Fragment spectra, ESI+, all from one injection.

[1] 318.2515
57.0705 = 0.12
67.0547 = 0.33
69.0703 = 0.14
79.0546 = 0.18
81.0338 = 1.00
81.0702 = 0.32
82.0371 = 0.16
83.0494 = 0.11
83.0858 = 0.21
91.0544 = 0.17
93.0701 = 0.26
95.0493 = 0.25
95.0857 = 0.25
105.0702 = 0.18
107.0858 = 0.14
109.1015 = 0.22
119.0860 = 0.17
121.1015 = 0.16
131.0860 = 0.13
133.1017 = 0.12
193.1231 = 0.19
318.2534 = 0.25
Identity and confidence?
Composition C21H33O2+; not identified further. The selected precursor is its M+1 isotope peak. Confidence 0.97.

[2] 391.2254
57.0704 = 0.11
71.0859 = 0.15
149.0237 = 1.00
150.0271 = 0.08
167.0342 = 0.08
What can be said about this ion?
Ranked ion formulas (unconfirmed): C19H36O6P+ (80% of fragment height). If right, neutral C19H35O6P, [M+H]+. Assuming C19H36O6P+: assigned ions: 149.0237 C8H5O3+, 71.0859 C5H11+, 57.0704 C4H9+. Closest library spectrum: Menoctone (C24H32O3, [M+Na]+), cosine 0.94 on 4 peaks; too weak to name it. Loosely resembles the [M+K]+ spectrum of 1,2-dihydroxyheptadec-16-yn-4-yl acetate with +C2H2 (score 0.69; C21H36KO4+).

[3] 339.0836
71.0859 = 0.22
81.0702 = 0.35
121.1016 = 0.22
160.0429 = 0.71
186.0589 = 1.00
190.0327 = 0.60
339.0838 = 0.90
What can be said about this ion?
Tentatively Pyochelin Methyl Ester, COC(=O)C1CSC(C2CSC(c3ccccc3O)=N2)N1C (C15H18N2O3S2, [M+H]+). Class: Carboxylic acids and derivatives. Confidence 0.51.
Fragment ions: 71.0859: C5H11+ | 81.0702: C6H9+ | 121.1016: C9H13+ | 160.0429: C6H10NO2S+ | 186.0589: C8H12NO2S+ | 190.0327: C10H8NOS+ | 339.0838: C15H19N2O3S2+ precursor
Ranked candidates for C15H18N2O3S2 [M+H]+: Pyochelin Methyl Ester, COC(=O)C1CSC(C2CSC(c3ccccc3O)=N2)N1C 0.51 | Thiazostatin B, CN1C(C2CSC(c3ccccc3O)=N2)SCC1(C)C(=O)O 0.22 | something else 0.27

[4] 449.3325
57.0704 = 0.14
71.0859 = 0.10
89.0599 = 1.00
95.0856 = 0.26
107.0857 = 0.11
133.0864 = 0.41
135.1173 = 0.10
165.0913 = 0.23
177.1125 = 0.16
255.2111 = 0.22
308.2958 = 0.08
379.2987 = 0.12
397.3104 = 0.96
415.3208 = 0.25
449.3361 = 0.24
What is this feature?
By mass alone: 135.1173 C10H15+, 133.0864 C6H13O3+, 107.0857 C8H11+, 95.0856 C7H11+, 89.0599 C4H9O2+, 71.0859 C5H11+, 57.0704 C4H9+. No confident formula. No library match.

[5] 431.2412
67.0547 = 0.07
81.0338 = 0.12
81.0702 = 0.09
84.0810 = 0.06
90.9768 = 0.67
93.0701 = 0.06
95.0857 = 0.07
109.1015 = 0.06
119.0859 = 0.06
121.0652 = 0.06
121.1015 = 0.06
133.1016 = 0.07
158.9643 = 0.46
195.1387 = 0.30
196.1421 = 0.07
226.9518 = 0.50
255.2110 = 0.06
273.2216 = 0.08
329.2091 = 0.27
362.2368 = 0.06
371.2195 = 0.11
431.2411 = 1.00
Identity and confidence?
Tentative composition C23H36NaO6+.

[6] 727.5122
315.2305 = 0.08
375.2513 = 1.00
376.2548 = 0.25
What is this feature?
Tentative composition C42H72NaO8+. Confidence 0.69.
Fragment ions: 315.2305: C19H32NaO2+ | 375.2513: C21H36NaO4+

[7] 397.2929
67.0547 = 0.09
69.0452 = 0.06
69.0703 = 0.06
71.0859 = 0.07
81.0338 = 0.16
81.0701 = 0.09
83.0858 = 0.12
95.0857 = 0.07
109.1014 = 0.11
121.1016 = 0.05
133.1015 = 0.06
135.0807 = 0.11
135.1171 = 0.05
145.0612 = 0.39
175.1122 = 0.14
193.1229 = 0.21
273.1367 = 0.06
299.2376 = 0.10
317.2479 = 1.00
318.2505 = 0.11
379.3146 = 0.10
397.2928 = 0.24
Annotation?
By mass alone: 145.0612 C5H9N2O3+, 135.1171 C10H15+, 135.0807 C9H11O+, 133.1015 C10H13+, 121.1016 C9H13+, 109.1014 C8H13+, 95.0857 C7H11+, 83.0858 C6H11+, 81.0701 C6H9+, 81.0338 C5H5O+, 71.0859 C5H11+, 69.0703 C5H9+, 69.0452 C3H5N2+, 67.0547 C5H7+. Ranked ion formulas (unconfirmed): C19H37N6O3+ (88% of fragment height). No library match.

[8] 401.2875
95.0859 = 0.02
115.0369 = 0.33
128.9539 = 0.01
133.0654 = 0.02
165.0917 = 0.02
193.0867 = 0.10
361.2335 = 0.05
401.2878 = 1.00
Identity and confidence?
By mass alone: 165.0917 C10H13O2+. No confident formula. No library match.
